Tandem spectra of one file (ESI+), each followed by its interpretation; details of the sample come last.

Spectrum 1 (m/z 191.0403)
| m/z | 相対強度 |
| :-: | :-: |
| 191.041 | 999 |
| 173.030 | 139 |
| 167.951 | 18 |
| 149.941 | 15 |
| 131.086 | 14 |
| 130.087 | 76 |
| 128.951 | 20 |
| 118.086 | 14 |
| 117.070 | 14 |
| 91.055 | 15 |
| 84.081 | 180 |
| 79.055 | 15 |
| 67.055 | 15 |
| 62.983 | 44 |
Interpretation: Mass differences fit H2O to 173.030. By mass alone: 117.070 C9H9+. No confident formula. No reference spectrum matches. tR 0.4 min.

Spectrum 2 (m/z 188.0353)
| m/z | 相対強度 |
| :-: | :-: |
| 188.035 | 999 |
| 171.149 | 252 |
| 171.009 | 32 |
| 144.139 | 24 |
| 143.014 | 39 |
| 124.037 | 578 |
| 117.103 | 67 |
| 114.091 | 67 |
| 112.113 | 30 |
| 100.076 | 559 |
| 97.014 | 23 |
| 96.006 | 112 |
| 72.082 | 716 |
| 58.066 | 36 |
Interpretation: [M+Na]+ of C5H11NO3S, probably Methionine sulfoxide, C[S+]([O-])CCC(N)C(=O)O. Confidence 0.85. tR 0.4 min.
Possible structures for C5H11NO3S [M+Na]+ (probability): Methionine sulfoxide, C[S+]([O-])CCC(N)C(=O)O (0.85) | other (0.15)
Fragment ions: 58.066 C3H8N+ | 72.082 C4H10N+ | 96.006 C2H3NNaO2+ loss of C3H8OS | 100.076 C5H10NO+ loss of HNaO2S | 124.037 C4H7NNaO2+ loss of CH4OS | 143.014 C4H8NaO2S+ loss of CH3NO | 171.009 C5H8NaO3S+ loss of NH3 | 188.035 precursor

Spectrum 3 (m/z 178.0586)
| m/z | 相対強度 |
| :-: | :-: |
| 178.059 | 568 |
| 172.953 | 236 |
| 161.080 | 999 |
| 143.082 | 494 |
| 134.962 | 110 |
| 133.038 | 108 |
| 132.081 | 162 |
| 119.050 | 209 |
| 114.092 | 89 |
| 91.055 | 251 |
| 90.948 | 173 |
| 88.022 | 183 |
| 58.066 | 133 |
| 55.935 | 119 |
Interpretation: Best ion formula, uncertain: C6H9N3NaO2+. A better scan would help confirm this. Some main peaks are unassigned, so the spectrum may be mixed. tR 0.5 min.

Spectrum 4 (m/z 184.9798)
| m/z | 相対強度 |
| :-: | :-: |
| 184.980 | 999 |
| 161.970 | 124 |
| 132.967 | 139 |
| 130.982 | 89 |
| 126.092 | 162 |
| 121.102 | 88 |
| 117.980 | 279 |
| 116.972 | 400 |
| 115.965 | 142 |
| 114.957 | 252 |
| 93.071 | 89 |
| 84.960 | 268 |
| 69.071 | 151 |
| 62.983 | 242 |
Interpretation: Likely inorganic or metal-containing ion. Confidence 0.80. tR 0.5 min.

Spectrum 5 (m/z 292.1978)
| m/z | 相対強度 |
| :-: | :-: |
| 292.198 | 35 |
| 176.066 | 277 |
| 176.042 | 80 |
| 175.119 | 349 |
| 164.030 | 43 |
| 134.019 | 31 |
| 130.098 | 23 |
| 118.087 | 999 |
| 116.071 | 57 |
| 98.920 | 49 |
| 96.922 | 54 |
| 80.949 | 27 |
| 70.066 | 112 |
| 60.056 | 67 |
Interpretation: By mass alone: 70.066 C4H8N+. No confident formula. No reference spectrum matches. tR 0.3 min.

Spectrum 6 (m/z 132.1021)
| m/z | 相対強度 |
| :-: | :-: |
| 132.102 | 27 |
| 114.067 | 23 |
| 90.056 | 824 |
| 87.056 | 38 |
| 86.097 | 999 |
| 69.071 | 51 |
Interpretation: Tentatively Leucine, CC(C)CC(N)C(=O)O or a related isomer (C6H13NO2, [M+H]+). Confidence 0.55. tR 0.3 min.
Possible structures for C6H13NO2 [M+H]+ (probability): Leucine, CC(C)CC(N)C(=O)O (0.55) | Isoleucine, CCC(C)C(N)C(=O)O (0.06) | other (0.39)
Fragment ions: 69.071 C5H9+ loss of CH5NO2 | 86.097 C5H12N+ loss of CH2O2 | 90.056 C3H8NO2+ loss of C3H6 | 132.102 precursor

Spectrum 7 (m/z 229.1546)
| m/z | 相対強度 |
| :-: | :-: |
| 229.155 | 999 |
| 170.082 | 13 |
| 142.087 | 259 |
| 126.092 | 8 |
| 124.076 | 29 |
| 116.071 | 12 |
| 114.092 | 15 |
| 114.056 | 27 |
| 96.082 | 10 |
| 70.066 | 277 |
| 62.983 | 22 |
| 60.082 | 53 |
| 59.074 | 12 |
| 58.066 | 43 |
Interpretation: Tentatively Tmap, CC(C(=O)N1CCCC1C(=O)[O-])[N+](C)(C)C (C11H21N2O3, [M]+). Confidence 0.70. tR 0.5 min.
Possible structures for C11H20N2O3 [M]+ (probability): Tmap, CC(C(=O)N1CCCC1C(=O)[O-])[N+](C)(C)C (0.70) | other (0.30)
Fragment ions: 58.066 C3H8N+ | 60.082 C3H10N+ | 70.066 C4H8N+ | 114.056 C5H8NO2+ | 114.092 C6H12NO+ | 116.071 C5H10NO2+ | 124.076 C7H10NO+ | 142.087 C7H12NO2+ loss of C4H9NO | 170.082 C8H12NO3+ loss of C3H9N | 229.155 precursor

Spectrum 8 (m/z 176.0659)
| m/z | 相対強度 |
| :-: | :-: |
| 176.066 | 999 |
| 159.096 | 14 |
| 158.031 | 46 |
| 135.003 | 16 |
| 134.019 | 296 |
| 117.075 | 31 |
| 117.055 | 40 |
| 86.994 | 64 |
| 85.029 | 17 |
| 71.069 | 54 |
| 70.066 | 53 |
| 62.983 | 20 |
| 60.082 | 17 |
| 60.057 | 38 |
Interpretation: Mass differences fit C3H6 to 134.019. No confident formula. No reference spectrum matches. tR 0.3 min.

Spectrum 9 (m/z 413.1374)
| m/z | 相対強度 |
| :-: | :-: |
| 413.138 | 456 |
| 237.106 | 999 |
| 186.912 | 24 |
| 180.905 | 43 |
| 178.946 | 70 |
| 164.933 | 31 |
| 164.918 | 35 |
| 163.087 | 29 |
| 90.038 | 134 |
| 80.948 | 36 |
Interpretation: Likely formula C18H24N2O7S ([M+H]+, ion C18H25N2O7S+). Confidence 0.75. tR 0.4 min.
Possible structures for C18H24N2O7S [M+H]+ (probability): Cc1cc(OC2OC(C(=O)O)C(O)C(O)C2O)cc(C)c1NC1=NCCCS1 (0.28) | Cc1ccc(OC2OC(C(=O)O)C(O)C(O)C2O)c(C)c1NC1=NCCCS1 (0.26) | other (0.46)
Fragment ions: 90.038 C3H8NS+ | 237.106 C12H17N2OS+ | 413.138 precursor

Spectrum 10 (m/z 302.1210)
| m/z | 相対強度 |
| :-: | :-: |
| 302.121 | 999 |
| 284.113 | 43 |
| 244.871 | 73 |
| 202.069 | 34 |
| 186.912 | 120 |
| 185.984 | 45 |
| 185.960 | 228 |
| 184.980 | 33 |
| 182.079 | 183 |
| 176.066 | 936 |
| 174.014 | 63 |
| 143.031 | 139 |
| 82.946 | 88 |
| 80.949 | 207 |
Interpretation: Likely formula C11H21NO7 ([M+Na]+, ion C11H21NNaO7+). tR 0.4 min.

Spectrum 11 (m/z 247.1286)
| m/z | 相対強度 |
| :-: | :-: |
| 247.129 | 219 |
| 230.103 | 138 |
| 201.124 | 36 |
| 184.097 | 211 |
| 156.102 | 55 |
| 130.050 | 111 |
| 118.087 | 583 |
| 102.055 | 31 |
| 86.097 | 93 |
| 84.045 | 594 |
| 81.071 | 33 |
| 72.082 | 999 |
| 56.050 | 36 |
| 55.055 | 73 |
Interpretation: Tentatively gamma-glutamylvaline, CC(C)C(NC(=O)CCC(N)C(=O)O)C(=O)O (C10H18N2O5, [M+H]+). Likely class: Carboxylic acids and derivatives. Confidence 0.70. tR 0.6 min.
Possible structures for C10H18N2O5 [M+H]+ (probability): gamma-glutamylvaline, CC(C)C(NC(=O)CCC(N)C(=O)O)C(=O)O (0.70) | 2-amino-5-[[(1S)-1-carboxybutyl]amino]-5-oxopentanoic acid, CCCC(NC(=O)CCC(N)C(=O)O)C(=O)O (0.04) | other (0.26)
Fragment ions: 55.055 C4H7+ | 72.082 C4H10N+ | 84.045 C4H6NO+ | 86.097 C5H12N+ | 118.087 C5H12NO2+ | 130.050 C5H8NO3+ | 156.102 C8H14NO2+ loss of C2H5NO3 | 184.097 C9H14NO3+ loss of CH5NO2 | 230.103 C10H16NO5+ loss of NH3 | 247.129 precursor

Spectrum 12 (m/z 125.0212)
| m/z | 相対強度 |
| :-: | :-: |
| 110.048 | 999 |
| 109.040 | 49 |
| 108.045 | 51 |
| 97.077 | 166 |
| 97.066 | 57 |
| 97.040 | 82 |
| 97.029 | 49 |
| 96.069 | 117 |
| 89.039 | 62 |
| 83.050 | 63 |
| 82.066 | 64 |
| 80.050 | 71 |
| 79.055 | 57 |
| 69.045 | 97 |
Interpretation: No confident formula. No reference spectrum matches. tR 0.3 min.

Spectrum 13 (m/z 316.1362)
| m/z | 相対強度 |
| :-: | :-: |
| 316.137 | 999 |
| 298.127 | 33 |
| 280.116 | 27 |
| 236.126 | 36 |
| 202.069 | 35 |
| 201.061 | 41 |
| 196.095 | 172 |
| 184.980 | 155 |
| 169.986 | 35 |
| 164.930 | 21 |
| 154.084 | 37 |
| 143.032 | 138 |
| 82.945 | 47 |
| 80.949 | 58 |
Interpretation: Tentatively CC(C)CC(NC(C=O)C(O)C(O)C(O)CO)C(=O)O or a related isomer (C12H23NO7, [M+Na]+). A better scan would help confirm this. Confidence 0.68. tR 0.5 min.
Possible structures for C12H23NO7 [M+Na]+ (probability): CC(C)CC(NC(C=O)C(O)C(O)C(O)CO)C(=O)O (0.22) | CCC(C)C(NC(C=O)C(O)C(O)C(O)CO)C(=O)O (in silico) (0.04) | other (0.74)
Fragment ions: 143.032 C4H8NaO4+ | 154.084 C6H13NNaO2+ | 196.095 C8H15NNaO3+ | 202.069 C6H13NNaO5+ | 236.126 C11H19NNaO3+ loss of CH4O4 | 298.127 C12H21NNaO6+ loss of H2O | 316.137 precursor

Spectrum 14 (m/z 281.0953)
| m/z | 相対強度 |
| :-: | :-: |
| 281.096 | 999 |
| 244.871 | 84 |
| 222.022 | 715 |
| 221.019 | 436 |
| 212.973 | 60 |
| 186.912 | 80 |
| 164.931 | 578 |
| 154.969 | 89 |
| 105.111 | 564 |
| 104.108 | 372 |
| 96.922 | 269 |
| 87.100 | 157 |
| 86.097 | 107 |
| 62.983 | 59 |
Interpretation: Best ion formula, uncertain: C8H20NNaO6P+. What was isolated is the M+1 isotope of that ion. tR 0.3 min.

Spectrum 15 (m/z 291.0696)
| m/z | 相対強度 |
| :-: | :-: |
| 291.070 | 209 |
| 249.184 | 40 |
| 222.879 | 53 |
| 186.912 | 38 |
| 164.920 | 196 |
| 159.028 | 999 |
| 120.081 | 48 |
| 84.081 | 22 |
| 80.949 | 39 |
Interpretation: Tentatively Inosine, O=c1nc[nH]c2c1ncn2C1OC(CO)C(O)C1O (C10H12N4O5, [M+Na]+). A better scan would help confirm this. Confidence 0.63. tR 0.4 min.
Possible structures for C10H12N4O5 [M+Na]+ (probability): Inosine, O=c1nc[nH]c2c1ncn2C1OC(CO)C(O)C1O (0.63) | Allopurinol riboside, OCC1OC(n2ncc3c(O)ncnc32)C(O)C1O (0.07) | other (0.30)
Fragment ions: 120.081 C8H10N+ | 159.028 C5H4N4NaO+ | 291.070 precursor

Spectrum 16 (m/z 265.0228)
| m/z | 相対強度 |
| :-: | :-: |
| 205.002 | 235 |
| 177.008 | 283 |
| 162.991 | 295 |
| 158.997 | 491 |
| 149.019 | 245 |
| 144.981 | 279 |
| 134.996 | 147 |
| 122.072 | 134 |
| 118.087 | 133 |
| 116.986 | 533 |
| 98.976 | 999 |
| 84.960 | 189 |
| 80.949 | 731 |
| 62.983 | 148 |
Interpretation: Likely calcium adduct ion: CaC7H13O8+. A better scan would help confirm this. Confidence 0.90. tR 0.5 min.

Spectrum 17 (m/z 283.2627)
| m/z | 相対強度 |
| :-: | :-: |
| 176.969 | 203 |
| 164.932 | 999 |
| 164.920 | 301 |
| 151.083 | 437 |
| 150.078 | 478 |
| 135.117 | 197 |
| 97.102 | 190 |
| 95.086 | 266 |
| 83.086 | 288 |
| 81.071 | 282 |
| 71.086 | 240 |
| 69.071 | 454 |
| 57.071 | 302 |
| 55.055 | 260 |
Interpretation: By mass alone: 97.102 C7H13+, 95.086 C7H11+, 83.086 C6H11+, 81.071 C6H9+, 71.086 C5H11+, 69.071 C5H9+, 57.071 C4H9+, 55.055 C4H7+. No confident formula. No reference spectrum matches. tR 0.5 min.

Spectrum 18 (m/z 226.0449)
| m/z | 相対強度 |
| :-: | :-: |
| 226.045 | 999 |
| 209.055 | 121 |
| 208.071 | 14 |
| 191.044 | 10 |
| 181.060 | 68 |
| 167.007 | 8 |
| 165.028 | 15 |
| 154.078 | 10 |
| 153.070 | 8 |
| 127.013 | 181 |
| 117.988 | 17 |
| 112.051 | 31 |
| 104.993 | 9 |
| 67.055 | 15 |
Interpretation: By mass alone: 112.051 C4H6N3O+. No confident formula. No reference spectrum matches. tR 0.4 min.

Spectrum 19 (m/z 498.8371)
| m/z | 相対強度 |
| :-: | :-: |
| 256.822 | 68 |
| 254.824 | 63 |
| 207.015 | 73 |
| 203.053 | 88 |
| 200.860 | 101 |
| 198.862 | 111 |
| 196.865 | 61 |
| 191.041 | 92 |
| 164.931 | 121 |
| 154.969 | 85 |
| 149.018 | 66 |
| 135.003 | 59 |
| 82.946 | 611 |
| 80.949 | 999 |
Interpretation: Likely inorganic or metal-containing ion. Confidence 0.80. tR 0.4 min.

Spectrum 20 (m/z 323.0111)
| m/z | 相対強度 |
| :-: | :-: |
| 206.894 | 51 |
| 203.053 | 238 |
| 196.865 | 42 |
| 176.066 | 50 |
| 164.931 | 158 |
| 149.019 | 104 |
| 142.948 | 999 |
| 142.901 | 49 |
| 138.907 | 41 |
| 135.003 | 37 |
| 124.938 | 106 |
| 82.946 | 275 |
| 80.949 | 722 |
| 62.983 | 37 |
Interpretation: Likely inorganic or metal-containing ion. Confidence 0.80. tR 0.4 min.

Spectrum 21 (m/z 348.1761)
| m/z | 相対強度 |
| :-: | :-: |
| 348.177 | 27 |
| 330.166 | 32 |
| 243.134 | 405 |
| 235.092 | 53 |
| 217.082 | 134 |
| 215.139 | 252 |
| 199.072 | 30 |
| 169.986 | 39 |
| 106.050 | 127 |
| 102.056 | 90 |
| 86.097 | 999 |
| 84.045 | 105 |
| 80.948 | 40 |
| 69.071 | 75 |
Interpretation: Tentatively Ile-Glu-Ser, CCC(C)C(N)C(=O)NC(CCC(=O)O)C(=O)NC(CO)C(=O)O or a related isomer (C14H25N3O7, [M+H]+). Confidence 0.58. tR 0.5 min.
Possible structures for C14H25N3O7 [M+H]+ (probability): Ile-Glu-Ser, CCC(C)C(N)C(=O)NC(CCC(=O)O)C(=O)NC(CO)C(=O)O (0.58) | Leu-Glu-Ser, CC(C)CC(N)C(=O)NC(CCC(=O)O)C(=O)NC(CO)C(=O)O (0.05) | other (0.37)
Fragment ions: 69.071 C5H9+ | 84.045 C4H6NO+ | 86.097 C5H12N+ | 102.056 C4H8NO2+ | 106.050 C3H8NO3+ | 215.139 C10H19N2O3+ | 217.082 C8H13N2O5+ | 243.134 C11H19N2O4+ | 348.177 precursor

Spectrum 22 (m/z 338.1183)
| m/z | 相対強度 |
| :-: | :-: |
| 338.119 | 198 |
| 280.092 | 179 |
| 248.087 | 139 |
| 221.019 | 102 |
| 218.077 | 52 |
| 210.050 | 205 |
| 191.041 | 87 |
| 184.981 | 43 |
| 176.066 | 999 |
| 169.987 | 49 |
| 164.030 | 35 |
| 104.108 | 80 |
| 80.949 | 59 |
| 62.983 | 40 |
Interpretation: Mass differences fit C6H10O5 to 176.066. By mass alone: 104.108 C5H14NO+. No confident formula. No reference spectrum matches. tR 0.5 min.

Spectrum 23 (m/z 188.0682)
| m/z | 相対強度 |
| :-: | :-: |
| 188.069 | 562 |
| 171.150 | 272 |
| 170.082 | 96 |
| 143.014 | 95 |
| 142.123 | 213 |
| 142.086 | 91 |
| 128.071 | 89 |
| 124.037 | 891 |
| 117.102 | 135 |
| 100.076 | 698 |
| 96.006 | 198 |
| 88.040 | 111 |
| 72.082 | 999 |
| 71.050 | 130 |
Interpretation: Best ion formula, uncertain: C9H11NNaO2+. Another ion of the same compound would help confirm this. Confidence 0.50. tR 0.5 min.
Fragment ions: 71.050 C4H7O+ | 88.040 C3H6NO2+ | 96.006 C2H3NNaO2+ loss of C7H8 | 100.076 C5H10NO+ loss of C4HNaO | 124.037 C4H7NNaO2+ loss of C5H4 | 128.071 C6H10NO2+ loss of C3HNa | 188.069 precursor

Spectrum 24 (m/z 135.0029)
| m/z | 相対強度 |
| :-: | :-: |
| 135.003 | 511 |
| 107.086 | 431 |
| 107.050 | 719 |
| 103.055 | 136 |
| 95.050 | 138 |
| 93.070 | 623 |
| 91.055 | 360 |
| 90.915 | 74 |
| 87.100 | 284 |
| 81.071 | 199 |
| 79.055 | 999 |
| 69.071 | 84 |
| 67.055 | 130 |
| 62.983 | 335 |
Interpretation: No confident formula. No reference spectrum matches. tR 0.5 min.

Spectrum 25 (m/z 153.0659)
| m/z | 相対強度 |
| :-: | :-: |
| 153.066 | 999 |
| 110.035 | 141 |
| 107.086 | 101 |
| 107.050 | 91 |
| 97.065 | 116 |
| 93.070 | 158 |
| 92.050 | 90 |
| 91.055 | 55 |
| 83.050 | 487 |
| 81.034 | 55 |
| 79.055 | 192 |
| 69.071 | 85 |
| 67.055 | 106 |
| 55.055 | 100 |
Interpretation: Likely formula C7H8N2O2 ([M+H]+, ion C7H9N2O2+). Confidence 0.83. tR 0.5 min.
Fragment ions: 55.055 C4H7+ loss of C3H2N2O2 | 67.055 C5H7+ loss of C2H2N2O2 | 69.071 C5H9+ loss of C2N2O2 | 79.055 C6H7+ loss of CH2N2O2 | 81.034 C5H5O+ loss of C2H4N2O | 83.050 C5H7O+ loss of C2H2N2O | 92.050 C6H6N+ loss of CH3NO2 | 97.065 C6H9O+ loss of CN2O | 153.066 precursor

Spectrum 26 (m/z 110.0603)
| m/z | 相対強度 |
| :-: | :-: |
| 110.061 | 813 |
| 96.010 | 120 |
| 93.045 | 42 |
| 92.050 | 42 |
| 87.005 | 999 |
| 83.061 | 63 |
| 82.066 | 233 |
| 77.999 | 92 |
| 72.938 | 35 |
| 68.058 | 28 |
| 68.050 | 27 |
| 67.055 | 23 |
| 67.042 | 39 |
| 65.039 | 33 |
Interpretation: Best ion formula, uncertain: C6H8NO+. tR 0.5 min.

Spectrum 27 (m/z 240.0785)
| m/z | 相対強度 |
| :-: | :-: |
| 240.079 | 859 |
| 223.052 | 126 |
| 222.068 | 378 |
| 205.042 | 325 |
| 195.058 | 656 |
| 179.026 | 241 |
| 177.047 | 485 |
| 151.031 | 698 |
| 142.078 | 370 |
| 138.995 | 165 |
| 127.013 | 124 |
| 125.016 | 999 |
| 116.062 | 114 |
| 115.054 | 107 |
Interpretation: [M+H]+ of C12H14ClNO2, probably Hydroxynorketamine, NC1(c2ccccc2Cl)CCCC(O)C1=O. Confidence 0.72. tR 0.4 min.
Possible structures for C12H14ClNO2 [M+H]+ (probability): Hydroxynorketamine, NC1(c2ccccc2Cl)CCCC(O)C1=O (0.72) | 2-amino-2-(2-chlorophenyl)-5-hydroxycyclohexan-1-one, NC1(c2ccccc2Cl)CCC(O)CC1=O (0.05) | other (0.23)
Fragment ions: 115.054 C9H7+ | 116.062 C9H8+• | 125.016 C7H6Cl+ chlorobenzyl | 138.995 C7H4ClO+ | 142.078 C11H10+• | 151.031 C9H8Cl+ loss of C3H7NO2 | 177.047 C11H10Cl+ loss of CH5NO2 | 179.026 C10H8ClO+ loss of C2H7NO | 195.058 C11H12ClO+ loss of CH3NO | 205.042 C12H10ClO+ loss of H2O + NH3 | 222.068 C12H13ClNO+ loss of H2O | 223.052 C12H12ClO2+ loss of NH3 | 240.079 precursor

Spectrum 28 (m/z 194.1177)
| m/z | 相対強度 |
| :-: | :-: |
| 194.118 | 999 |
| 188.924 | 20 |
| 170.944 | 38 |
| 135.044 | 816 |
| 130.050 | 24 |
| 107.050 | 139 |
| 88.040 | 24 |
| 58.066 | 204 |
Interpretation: Likely formula C11H16NO2 ([M]+, ion C11H16NO2+). Confidence 0.86. tR 0.5 min.
Possible structures for C11H16NO2 [M]+ (probability): (4-carboxyphenyl)methyl-trimethylazanium, C[N+](C)(C)Cc1ccc(C(=O)O)cc1 (0.57) | (3-carboxyphenyl)methyl-trimethylazanium, C[N+](C)(C)Cc1cccc(C(=O)O)c1 (0.06) | other (0.37)
Fragment ions: 58.066 C3H8N+ | 107.050 C7H7O+ loss of C4H9NO | 135.044 C8H7O2+ loss of C3H9N | 194.118 precursor

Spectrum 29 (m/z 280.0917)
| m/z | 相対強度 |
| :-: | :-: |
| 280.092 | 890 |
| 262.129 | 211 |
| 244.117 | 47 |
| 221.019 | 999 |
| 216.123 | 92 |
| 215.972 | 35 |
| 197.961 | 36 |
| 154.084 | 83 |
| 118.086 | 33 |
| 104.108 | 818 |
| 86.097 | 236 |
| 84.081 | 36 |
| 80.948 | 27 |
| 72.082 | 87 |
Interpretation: Tentatively Glycero-3-phosphocholine, C[N+](C)(C)CCOP(=O)([O-])OCC(O)CO (C8H20NO6P, [M+Na]+). Confidence 0.63. tR 0.5 min.
Possible structures for C8H20NO6P [M+Na]+ (probability): Glycero-3-phosphocholine, C[N+](C)(C)CCOP(=O)([O-])OCC(O)CO (0.63) | beta-glycerylphosphocholine, C[N+](C)(C)CCOP(=O)([O-])OC(CO)CO (0.08) | other (0.29)
Fragment ions: 72.082 C4H10N+ | 86.097 C5H12N+ | 104.108 C5H14NO+ | 154.084 C6H13NNaO2+ | 221.019 C5H11NaO6P+ loss of C3H9N | 280.092 precursor

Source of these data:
Organism: Mus musculus
Acquired on: Q Exactive Plus
Study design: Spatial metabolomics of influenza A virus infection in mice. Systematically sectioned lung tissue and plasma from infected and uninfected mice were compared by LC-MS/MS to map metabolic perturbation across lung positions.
Sample metadata: latitude and longitude as deposited: 35.19 N, 97.44 W; treatment: influenza A virus infection; method: C8 reverse phase, positive polarity, ddMS2, Q Exactive Plus; extract: methanol-water then dichloromethane-methanol; health: influenza; material: plasma
Data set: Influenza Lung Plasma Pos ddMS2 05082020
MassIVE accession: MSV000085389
